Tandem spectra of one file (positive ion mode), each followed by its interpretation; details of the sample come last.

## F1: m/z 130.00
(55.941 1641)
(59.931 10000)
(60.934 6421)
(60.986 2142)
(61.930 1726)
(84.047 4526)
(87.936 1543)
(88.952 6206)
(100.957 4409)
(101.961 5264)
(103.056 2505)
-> Likely inorganic or metal-containing ion. RT = 12.7 min

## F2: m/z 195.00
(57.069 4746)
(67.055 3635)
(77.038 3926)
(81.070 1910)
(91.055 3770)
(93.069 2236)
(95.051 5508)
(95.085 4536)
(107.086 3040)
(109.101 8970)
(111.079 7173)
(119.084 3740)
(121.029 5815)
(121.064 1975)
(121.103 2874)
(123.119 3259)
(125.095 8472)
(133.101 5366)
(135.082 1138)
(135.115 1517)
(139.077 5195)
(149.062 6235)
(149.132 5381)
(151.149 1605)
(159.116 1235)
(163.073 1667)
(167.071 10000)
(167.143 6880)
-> Formula: undetermined. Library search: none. RT = 12.7 min

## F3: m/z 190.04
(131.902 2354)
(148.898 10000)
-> Likely inorganic or metal-containing ion. This scan alone may not settle the call. RT = 12.7 min

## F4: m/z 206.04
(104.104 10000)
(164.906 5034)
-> Likely inorganic or metal-containing ion. This scan alone may not settle the call. RT = 12.7 min

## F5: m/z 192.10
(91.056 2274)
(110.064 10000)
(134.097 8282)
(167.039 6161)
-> Likely inorganic or metal-containing ion. This scan alone may not settle the call. RT = 12.8 min

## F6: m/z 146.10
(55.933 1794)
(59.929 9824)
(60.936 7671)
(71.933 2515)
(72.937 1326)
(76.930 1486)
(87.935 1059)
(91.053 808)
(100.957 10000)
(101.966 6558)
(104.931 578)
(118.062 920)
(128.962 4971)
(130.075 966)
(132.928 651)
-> Likely inorganic or metal-containing ion. RT = 12.8 min

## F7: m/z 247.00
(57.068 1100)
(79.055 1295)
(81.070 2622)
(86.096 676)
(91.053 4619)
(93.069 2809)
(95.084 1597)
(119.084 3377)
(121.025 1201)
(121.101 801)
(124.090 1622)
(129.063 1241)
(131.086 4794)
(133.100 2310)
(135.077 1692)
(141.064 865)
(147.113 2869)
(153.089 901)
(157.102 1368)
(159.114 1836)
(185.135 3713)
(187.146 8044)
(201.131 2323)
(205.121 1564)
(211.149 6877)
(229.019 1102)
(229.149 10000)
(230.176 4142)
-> By mass alone: 79.055 C6H7+. Formula: undetermined. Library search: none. RT = 12.8 min

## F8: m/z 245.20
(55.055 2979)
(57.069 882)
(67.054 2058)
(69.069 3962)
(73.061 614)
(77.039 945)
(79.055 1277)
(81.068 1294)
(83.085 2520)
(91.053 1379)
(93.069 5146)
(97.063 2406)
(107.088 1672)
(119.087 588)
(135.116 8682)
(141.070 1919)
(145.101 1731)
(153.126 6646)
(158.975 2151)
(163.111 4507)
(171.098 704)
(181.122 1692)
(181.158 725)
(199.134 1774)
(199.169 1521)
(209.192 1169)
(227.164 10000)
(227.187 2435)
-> Likely inorganic or metal-containing ion. This scan alone may not settle the call. RT = 12.9 min

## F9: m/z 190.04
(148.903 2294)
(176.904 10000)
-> Likely inorganic or metal-containing ion. This scan alone may not settle the call. RT = 12.9 min

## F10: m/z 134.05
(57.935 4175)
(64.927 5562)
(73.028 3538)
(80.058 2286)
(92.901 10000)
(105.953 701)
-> Likely inorganic or metal-containing ion. RT = 12.9 min

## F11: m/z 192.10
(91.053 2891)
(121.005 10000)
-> Likely inorganic or metal-containing ion. This scan alone may not settle the call. RT = 12.9 min

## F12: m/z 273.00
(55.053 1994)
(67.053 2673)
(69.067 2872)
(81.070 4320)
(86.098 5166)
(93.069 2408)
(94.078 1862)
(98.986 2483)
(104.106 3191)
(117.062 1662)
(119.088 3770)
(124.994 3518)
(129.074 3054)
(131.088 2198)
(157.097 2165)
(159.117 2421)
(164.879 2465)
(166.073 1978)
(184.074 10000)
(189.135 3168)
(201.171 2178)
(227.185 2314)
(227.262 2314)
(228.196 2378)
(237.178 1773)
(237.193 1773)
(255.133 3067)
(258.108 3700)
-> Likely inorganic or metal-containing ion. This scan alone may not settle the call. RT = 12.9 min

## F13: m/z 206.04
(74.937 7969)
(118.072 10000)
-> Likely siloxane background ion. This scan alone may not settle the call. RT = 13.0 min

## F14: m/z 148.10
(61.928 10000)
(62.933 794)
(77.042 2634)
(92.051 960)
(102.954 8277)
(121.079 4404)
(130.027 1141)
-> Likely inorganic or metal-containing ion. RT = 13.0 min

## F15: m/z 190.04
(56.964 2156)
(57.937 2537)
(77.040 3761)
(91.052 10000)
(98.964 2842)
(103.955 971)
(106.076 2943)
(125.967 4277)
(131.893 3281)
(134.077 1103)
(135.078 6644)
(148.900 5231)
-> Likely inorganic or metal-containing ion. This scan alone may not settle the call. RT = 13.1 min

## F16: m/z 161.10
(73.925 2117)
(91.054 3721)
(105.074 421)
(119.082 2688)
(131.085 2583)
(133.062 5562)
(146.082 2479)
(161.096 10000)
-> Formula: undetermined. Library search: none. RT = 13.1 min

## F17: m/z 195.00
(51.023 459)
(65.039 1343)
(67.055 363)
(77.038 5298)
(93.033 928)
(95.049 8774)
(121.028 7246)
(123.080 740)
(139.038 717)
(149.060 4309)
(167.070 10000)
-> Formula: undetermined. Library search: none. RT = 13.1 min

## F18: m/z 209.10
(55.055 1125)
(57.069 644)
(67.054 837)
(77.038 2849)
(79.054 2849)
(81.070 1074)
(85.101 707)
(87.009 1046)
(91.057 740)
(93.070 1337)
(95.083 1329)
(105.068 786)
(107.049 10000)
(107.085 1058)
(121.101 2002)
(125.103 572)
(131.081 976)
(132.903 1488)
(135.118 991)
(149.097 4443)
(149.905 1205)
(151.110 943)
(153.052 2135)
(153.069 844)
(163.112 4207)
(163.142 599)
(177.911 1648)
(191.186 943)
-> Likely inorganic or metal-containing ion. This scan alone may not settle the call. RT = 13.1 min

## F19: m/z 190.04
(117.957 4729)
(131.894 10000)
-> Likely inorganic or metal-containing ion. This scan alone may not settle the call. RT = 13.1 min

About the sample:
Sample origin: Mus musculus
Instrument: ABI Sciex 5600 TripleTOF
Study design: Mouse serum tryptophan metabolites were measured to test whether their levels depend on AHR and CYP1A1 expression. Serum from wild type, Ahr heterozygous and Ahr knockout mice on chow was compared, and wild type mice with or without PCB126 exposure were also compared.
Material: serum
Treatment: none (chow diet)
Genotype: Ahr heterozygous (Ahr+/-)
Sample: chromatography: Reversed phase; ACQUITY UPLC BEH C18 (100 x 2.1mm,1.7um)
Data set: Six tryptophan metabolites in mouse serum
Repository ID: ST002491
